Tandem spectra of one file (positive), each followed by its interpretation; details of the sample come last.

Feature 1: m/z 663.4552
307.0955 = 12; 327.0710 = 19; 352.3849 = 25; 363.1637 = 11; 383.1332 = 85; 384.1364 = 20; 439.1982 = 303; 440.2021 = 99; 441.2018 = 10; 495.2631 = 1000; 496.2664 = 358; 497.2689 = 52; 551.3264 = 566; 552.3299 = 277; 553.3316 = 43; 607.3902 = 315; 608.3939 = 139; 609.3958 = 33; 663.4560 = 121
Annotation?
Composition C42H64O4P+; not identified further. A better scan would help confirm this. It comes off at 501 s.

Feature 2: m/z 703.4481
355.0587 = 18; 383.1302 = 13; 439.1980 = 169; 495.1917 = 13; 495.2621 = 877 C28H41NaO4P+; 496.2643 = 54; 551.3269 = 1000; 552.3329 = 58; 607.3900 = 980; 608.3815 = 30; 663.4561 = 630; 664.4659 = 16; 700.5724 = 15; 701.4105 = 81
Identity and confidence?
Ion formula probably C42H65NaO5P+. It comes off at 507 s.

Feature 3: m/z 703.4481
355.0670 = 14; 383.1321 = 24; 439.1985 = 196; 440.2011 = 15; 495.2620 = 1000 C28H41NaO4P+; 496.2714 = 45; 551.3278 = 831 C34H48O4P+ loss of C8H17NaO; 552.3317 = 18; 607.3903 = 800; 608.3939 = 13; 663.4552 = 632 C42H64O4P+ loss of HNaO; 664.4536 = 12; 700.5949 = 12; 701.4077 = 39; 701.5879 = 14
Identity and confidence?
Ion formula probably C42H65NaO5P+. It comes off at 508 s.

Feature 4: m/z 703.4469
195.0775 = 13; 297.0694 = 12; 307.0885 = 12; 383.1313 = 39; 439.1979 = 184; 440.2052 = 15; 495.2614 = 1000; 496.2639 = 37; 551.3267 = 914 C32H49NaO4P+ loss of C10H16O; 552.3301 = 42; 607.3911 = 948 C38H56O4P+ loss of C4H9NaO; 607.4742 = 13; 608.3907 = 16; 663.4537 = 641 C42H64O4P+ loss of HNaO; 664.4573 = 36; 701.4102 = 55; 701.5212 = 15
Which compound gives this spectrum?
Ion formula probably C42H65NaO5P+. It comes off at 510 s.

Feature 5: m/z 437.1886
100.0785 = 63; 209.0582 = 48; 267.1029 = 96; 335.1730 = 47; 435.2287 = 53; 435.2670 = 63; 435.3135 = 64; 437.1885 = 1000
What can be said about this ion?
Ion formula probably C25H29N2O3S+. A better scan would help confirm this. It comes off at 526 s.

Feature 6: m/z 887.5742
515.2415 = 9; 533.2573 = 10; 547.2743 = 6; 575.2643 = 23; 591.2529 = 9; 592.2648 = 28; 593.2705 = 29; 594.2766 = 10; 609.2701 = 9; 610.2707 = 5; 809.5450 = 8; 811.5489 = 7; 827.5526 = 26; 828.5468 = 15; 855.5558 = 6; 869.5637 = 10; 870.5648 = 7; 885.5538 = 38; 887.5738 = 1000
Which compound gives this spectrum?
Precursor loses H2O to 869.5637, C2H4O2 to 827.5526. No confident formula. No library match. It comes off at 532 s.

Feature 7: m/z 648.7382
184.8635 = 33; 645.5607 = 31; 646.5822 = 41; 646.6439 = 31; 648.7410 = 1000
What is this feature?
Reads as inorganic or metal-containing ion. It comes off at 546 s.

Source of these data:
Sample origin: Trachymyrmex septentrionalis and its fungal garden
Instrument: impact HD
Study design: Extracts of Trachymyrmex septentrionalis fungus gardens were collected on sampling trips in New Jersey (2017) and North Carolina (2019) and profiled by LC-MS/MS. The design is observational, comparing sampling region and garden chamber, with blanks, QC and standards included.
Material: fungus garden
Latitude and longitude as deposited: 39.69 N, 74.55 W
Extract: dichloromethane:methanol 2:1
Title: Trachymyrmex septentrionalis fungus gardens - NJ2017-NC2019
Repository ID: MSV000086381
